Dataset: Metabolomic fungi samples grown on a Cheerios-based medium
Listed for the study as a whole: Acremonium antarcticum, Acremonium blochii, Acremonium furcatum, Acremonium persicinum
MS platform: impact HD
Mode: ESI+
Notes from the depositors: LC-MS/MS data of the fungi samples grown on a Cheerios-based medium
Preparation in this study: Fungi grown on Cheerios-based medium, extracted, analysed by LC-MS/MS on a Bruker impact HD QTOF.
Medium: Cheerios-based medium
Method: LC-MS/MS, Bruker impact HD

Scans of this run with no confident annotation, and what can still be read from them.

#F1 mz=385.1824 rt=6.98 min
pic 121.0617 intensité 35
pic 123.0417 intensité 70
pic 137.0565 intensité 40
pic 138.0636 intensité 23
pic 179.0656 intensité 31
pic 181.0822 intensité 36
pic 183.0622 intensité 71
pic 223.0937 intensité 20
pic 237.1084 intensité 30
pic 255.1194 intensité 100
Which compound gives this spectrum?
Best ion formula, uncertain: C17H30NaO8+.
Annotated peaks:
  m/z 223.0937 C10H16NaO4+ (C7H14O4 lost)
  m/z 183.0622 C7H12NaO4+
  m/z 121.0617 C6H10NaO+

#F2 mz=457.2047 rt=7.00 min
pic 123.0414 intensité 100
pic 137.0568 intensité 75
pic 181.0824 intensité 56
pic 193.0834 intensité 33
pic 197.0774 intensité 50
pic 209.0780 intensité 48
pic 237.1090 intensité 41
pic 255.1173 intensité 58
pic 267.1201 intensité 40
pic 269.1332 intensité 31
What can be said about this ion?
Likely formula C20H34O10 ([M+Na]+, ion C20H34NaO10+). A better scan would help confirm this.
Annotated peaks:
  m/z 269.1332 C12H22NaO5+ (C8H12O5 lost)

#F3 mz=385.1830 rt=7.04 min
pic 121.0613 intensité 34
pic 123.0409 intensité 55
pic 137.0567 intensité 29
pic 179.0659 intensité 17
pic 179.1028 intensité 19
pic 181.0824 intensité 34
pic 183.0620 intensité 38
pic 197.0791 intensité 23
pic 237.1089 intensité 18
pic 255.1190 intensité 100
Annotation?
Best ion formula, uncertain: C17H30NaO8+.
Annotated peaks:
  m/z 183.0620 C7H12NaO4+
  m/z 179.1028 C9H16NaO2+
  m/z 121.0613 C6H10NaO+

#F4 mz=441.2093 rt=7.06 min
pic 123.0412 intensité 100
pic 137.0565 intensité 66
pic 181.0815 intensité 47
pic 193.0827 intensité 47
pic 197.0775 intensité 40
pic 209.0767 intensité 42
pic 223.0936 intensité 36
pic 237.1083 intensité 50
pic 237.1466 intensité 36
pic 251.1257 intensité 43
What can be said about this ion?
Likely formula C20H34O9 ([M+Na]+, ion C20H34NaO9+). A better scan would help confirm this.
Annotated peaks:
  m/z 223.0936 C10H16NaO4+

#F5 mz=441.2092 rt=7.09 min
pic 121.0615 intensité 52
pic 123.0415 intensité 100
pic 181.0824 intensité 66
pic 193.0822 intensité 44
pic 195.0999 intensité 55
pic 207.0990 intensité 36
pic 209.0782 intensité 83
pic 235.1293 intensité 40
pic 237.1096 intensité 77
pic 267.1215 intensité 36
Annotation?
Likely formula C20H34O9 ([M+Na]+, ion C20H34NaO9+). A better scan would help confirm this.
Annotated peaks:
  m/z 235.1293 C12H20NaO3+
  m/z 207.0990 C10H16NaO3+
  m/z 121.0615 C6H10NaO+

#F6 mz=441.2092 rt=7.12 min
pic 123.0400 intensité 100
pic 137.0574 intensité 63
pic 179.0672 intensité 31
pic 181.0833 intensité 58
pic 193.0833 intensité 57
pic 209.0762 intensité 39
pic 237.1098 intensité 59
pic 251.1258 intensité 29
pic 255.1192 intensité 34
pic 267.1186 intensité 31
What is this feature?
Likely formula C20H34O9 ([M+Na]+, ion C20H34NaO9+). A better scan would help confirm this.
Annotated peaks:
  m/z 267.1186 C12H20NaO5+ (C8H14O4 lost)

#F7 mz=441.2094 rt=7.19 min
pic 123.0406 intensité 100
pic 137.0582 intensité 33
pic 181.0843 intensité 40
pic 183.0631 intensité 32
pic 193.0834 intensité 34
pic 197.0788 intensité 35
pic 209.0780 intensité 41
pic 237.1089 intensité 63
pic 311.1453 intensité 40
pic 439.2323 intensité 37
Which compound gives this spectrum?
Likely formula C20H34O9 ([M+Na]+, ion C20H34NaO9+). A better scan would help confirm this.
Annotated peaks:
  m/z 311.1453 C14H24NaO6+ (C6H10O3 lost)
  m/z 183.0631 C7H12NaO4+

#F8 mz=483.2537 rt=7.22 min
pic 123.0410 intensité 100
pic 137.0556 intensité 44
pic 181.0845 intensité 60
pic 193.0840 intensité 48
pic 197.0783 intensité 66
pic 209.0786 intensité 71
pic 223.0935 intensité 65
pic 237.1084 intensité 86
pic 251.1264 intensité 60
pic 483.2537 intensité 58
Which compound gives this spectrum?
Best ion formula, uncertain: C23H40NaO9+. A better scan would help confirm this.
Annotated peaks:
  m/z 483.2537 C23H40NaO9+ (precursor)
  m/z 223.0935 C10H16NaO4+

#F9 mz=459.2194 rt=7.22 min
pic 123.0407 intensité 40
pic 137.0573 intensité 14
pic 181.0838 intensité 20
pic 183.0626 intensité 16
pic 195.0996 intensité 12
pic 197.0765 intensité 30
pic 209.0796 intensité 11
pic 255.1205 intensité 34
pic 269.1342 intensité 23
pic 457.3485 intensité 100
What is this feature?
Likely magnesium adduct ion: MgC16H38N3O8Cl+.

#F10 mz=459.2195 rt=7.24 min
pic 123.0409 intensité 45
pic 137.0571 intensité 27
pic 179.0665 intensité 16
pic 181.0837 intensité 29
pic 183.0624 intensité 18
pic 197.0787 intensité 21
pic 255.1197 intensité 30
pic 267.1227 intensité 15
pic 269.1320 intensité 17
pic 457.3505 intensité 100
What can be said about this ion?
Best ion formula, uncertain: C20H36NaO10+. This ion alone may not settle the call.
Annotated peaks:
  m/z 183.0624 C7H12NaO4+

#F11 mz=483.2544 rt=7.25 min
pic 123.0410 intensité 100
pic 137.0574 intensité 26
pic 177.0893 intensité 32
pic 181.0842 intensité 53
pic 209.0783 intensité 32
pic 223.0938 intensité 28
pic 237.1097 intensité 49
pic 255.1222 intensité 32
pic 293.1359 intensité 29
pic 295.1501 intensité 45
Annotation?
Best ion formula, uncertain: C23H40NaO9+. A better scan would help confirm this.
Annotated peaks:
  m/z 295.1501 C14H24NaO5+ (C9H16O4 lost)
  m/z 293.1359 C14H22NaO5+ (C9H18O4 lost)
  m/z 223.0938 C10H16NaO4+

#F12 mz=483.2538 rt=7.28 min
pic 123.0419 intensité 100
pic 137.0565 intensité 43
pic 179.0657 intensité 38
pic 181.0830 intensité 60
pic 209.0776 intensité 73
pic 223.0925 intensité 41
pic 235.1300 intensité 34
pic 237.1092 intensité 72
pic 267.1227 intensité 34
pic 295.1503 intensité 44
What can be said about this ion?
Best ion formula, uncertain: C23H40NaO9+. A better scan would help confirm this.
Annotated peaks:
  m/z 295.1503 C14H24NaO5+ (C9H16O4 lost)
  m/z 267.1227 C14H19O5+
  m/z 235.1300 C12H20NaO3+
  m/z 223.0925 C10H16NaO4+

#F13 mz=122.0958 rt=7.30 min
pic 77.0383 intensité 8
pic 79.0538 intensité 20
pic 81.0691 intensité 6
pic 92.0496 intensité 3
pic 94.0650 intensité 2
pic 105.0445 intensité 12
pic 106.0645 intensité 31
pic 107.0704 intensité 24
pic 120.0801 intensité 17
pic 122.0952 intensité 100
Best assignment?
Likely formula C8H11N ([M+H]+, ion C8H12N+).
Annotated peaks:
  m/z 122.0952 C8H12N+ (precursor)
  m/z 106.0645 C7H8N+ (CH4 lost)
  m/z 94.0650 C6H8N+ (C2H4 lost)
  m/z 92.0496 C6H6N+ (C2H6 lost)
  m/z 81.0691 C6H9+ (C2H3N lost)
  m/z 79.0538 C6H7+ (C2H5N lost)
  m/z 77.0383 C6H5+ (C2H7N lost)
Chance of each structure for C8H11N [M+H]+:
  0.21 2,4,6-Trimethylpyridine, Cc1cc(C)nc(C)c1
  0.04 3,5-Xylidine, Cc1cc(C)cc(N)c1
  0.03 2,3-Xylidine, Cc1cccc(N)c1C
  0.03 2,4-Dimethylaniline, Cc1ccc(N)c(C)c1
  0.69 other

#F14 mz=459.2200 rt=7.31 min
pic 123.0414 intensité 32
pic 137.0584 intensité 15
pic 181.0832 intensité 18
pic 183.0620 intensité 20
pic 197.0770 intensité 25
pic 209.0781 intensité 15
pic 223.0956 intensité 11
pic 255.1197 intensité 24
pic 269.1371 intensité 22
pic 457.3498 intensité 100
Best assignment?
Likely magnesium adduct ion: MgC16H38N3O8Cl+.

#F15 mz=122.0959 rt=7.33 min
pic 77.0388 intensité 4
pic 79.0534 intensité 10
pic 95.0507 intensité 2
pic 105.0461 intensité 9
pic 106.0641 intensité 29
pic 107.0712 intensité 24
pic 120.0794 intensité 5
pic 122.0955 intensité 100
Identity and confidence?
Likely formula C8H11N ([M+H]+, ion C8H12N+).
Annotated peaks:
  m/z 122.0955 C8H12N+ (precursor)
  m/z 106.0641 C7H8N+ (CH4 lost)
  m/z 79.0534 C6H7+ (C2H5N lost)
  m/z 77.0388 C6H5+ (C2H7N lost)
Chance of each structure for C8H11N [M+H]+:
  0.21 2,4,6-Trimethylpyridine, Cc1cc(C)nc(C)c1
  0.04 3,5-Xylidine, Cc1cc(C)cc(N)c1
  0.03 2,3-Xylidine, Cc1cccc(N)c1C
  0.03 2,4-Dimethylaniline, Cc1ccc(N)c(C)c1
  0.69 other

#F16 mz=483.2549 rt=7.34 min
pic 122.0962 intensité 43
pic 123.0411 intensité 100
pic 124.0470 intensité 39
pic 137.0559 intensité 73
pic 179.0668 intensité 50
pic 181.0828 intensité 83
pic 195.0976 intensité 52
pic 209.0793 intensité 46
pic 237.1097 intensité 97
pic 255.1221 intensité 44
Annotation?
Best ion formula, uncertain: C23H40NaO9+. A better scan would help confirm this.

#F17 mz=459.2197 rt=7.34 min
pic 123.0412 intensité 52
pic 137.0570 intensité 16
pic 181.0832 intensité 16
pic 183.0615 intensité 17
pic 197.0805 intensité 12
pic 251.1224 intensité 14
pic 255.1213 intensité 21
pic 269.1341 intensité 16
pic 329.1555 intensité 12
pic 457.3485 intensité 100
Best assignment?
Likely magnesium adduct ion: MgC16H38N3O8Cl+.

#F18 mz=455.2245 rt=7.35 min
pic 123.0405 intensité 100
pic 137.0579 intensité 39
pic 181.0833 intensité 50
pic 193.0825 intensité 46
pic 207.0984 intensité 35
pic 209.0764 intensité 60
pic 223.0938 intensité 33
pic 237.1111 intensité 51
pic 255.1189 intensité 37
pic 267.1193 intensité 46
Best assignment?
Best ion formula, uncertain: C21H36NaO9+. A better scan would help confirm this.
Annotated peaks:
  m/z 267.1193 C12H20NaO5+ (C9H16O4 lost)
  m/z 223.0938 C10H16NaO4+
  m/z 207.0984 C10H16NaO3+

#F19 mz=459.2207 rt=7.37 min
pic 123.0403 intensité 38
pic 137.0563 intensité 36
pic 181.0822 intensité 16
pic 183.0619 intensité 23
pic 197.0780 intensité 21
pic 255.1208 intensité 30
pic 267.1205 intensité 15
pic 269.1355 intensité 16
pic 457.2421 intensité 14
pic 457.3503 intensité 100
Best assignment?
Likely magnesium adduct ion: MgC16H38N3O8Cl+.

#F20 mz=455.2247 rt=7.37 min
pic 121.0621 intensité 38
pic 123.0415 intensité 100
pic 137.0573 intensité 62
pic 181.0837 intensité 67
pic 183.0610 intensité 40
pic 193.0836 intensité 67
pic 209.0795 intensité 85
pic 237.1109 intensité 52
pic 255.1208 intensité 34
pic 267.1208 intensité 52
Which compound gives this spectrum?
Likely formula C21H36O9 ([M+Na]+, ion C21H36NaO9+). A better scan would help confirm this.
Annotated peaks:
  m/z 183.0610 C7H12NaO4+
  m/z 121.0621 C6H10NaO+

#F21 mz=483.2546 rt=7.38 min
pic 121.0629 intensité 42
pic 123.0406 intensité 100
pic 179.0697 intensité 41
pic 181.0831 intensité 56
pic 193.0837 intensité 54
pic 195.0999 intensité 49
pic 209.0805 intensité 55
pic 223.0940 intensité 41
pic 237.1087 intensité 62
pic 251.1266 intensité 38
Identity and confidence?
No formula scored well. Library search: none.

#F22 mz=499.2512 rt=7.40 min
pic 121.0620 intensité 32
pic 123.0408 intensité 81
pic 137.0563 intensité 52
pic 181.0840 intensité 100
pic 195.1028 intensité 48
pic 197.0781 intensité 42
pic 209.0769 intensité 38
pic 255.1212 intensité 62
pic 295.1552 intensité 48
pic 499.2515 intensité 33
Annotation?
Tentative formulas, best first: C23H40NaO10+ 0.10. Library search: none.

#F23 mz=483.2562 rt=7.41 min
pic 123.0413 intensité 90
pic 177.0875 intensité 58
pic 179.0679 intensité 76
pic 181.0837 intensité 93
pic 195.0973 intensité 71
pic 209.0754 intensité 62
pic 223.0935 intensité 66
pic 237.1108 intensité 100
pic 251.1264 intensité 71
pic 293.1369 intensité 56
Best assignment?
Best ion formula, uncertain: C23H40NaO9+. A better scan would help confirm this.
Annotated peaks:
  m/z 293.1369 C14H22NaO5+ (C9H18O4 lost)
  m/z 223.0935 C10H16NaO4+
  m/z 177.0875 C9H14NaO2+

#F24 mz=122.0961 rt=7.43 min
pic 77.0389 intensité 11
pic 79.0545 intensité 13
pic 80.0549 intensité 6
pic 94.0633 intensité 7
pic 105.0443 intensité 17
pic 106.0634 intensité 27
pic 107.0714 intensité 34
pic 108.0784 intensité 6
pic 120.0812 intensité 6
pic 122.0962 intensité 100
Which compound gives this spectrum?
Best ion formula, uncertain: C8H12N+. A better scan would help confirm this.

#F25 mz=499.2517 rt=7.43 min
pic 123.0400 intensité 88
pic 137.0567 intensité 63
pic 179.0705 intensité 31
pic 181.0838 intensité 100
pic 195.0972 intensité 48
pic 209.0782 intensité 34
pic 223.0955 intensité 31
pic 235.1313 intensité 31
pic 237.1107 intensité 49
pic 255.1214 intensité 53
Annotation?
Tentative formulas, best first: C23H40NaO10+ 0.13. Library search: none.

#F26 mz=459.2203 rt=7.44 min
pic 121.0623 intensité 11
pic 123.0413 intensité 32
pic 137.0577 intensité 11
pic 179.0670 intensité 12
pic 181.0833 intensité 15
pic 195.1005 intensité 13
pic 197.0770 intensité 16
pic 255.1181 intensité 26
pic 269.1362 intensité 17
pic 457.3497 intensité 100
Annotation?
Likely magnesium adduct ion: MgC16H38N3O8Cl+.

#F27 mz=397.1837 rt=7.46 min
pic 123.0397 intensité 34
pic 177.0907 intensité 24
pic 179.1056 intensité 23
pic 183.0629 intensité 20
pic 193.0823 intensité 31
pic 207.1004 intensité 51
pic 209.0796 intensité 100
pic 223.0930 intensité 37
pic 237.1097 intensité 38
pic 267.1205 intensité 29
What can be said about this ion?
Best ion formula, uncertain: C20H29O8+. A better scan would help confirm this.

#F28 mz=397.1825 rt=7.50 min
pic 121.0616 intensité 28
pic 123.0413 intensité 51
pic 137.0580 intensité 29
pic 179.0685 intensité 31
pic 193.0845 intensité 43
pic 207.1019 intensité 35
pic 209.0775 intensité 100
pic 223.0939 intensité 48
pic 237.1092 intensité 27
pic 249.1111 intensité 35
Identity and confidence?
Best ion formula, uncertain: C20H29O8+. A better scan would help confirm this. Some main peaks are unassigned, so the spectrum may be mixed.

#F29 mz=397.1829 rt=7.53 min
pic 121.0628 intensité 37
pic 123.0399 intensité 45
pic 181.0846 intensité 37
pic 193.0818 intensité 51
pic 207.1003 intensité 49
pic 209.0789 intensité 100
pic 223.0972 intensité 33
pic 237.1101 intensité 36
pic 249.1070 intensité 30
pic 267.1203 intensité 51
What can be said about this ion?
Best ion formula, uncertain: C20H29O8+. A better scan would help confirm this. Some main peaks are unassigned, so the spectrum may be mixed.

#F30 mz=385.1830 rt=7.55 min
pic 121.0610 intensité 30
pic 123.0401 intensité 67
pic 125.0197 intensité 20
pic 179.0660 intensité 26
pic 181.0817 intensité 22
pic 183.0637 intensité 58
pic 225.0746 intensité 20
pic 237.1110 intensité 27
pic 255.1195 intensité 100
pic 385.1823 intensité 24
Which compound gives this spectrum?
Best ion formula, uncertain: C17H30NaO8+.
Annotated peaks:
  m/z 385.1823 C17H30NaO8+ (precursor)
  m/z 225.0746 C9H14NaO5+ (C8H16O3 lost)
  m/z 125.0197 C4H6NaO3+
  m/z 121.0610 C6H10NaO+

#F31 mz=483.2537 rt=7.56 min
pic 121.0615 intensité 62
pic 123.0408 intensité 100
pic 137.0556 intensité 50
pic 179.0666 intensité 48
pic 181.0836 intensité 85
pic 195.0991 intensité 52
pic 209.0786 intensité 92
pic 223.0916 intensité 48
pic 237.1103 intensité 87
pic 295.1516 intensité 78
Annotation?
Best ion formula, uncertain: C23H40NaO9+. A better scan would help confirm this.
Annotated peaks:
  m/z 121.0615 C6H10NaO+

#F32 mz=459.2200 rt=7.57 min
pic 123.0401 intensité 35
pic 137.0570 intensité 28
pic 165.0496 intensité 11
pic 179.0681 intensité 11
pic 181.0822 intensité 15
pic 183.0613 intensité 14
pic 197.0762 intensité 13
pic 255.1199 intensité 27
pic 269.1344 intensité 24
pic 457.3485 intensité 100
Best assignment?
Likely magnesium adduct ion: MgC16H38N3O8Cl+.

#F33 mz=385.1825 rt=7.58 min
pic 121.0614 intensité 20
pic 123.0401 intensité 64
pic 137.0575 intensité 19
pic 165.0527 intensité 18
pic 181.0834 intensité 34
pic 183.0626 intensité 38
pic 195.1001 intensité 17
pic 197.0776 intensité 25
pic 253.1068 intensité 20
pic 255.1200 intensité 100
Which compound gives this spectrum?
Best ion formula, uncertain: C17H30NaO8+.
Annotated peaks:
  m/z 183.0626 C7H12NaO4+
  m/z 165.0527 C7H10NaO3+
  m/z 121.0614 C6H10NaO+

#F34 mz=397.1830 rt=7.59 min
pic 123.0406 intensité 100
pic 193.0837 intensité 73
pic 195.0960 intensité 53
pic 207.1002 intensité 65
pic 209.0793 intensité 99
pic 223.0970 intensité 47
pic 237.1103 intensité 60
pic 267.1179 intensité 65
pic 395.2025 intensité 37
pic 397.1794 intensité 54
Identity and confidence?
Likely formula C18H30O8 ([M+Na]+, ion C18H30NaO8+). A better scan would help confirm this.
Annotated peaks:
  m/z 397.1794 C18H30NaO8+ (precursor)
  m/z 267.1179 C12H20NaO5+ (C6H10O3 lost)
  m/z 223.0970 C12H15O4+ (C6H15NaO4 lost)
